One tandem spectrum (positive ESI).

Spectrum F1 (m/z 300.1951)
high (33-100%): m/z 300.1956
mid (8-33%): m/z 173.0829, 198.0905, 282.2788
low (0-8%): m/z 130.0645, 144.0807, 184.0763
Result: Ion C19H26NO2+, likely [M+H]+ of C19H25NO2; structure open. Estimated probability 0.95. Observed at 10.9 min.
Candidates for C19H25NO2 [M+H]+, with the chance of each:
  1-hydroxy-3-methyl-2-[(E)-non-2-enyl]quinolin-4-one, CCCCCCC=CCc1c(C)c(=O)c2ccccc2n1O 0.27
  Cc1c(CC=CCCCCCCO)[nH]c2ccccc2c1=O (in silico) 0.04
  2-[(E)-1-hydroxynon-2-enyl]-3-methyl-1H-quinolin-4-one, CCCCCCC=CC(O)c1[nH]c2ccccc2c(=O)c1C 0.04
  CCCCCC(O)C1CCc2cc(=O)c3ccccc3n2C1 0.03
  none of these 0.62

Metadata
Organism or sample type: Mus musculus
Acquired on: impact II
Preparation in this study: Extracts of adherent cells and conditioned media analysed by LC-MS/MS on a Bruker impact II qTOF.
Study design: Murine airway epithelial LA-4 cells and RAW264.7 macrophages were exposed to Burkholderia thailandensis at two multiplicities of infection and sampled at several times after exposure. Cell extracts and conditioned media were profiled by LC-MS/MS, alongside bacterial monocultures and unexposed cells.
Treatment: exposed to B. thailandensis
Strain: RAW264.7
Material: conditioned medium
Dose: MOI 20
Time: 0 h post exposure
Data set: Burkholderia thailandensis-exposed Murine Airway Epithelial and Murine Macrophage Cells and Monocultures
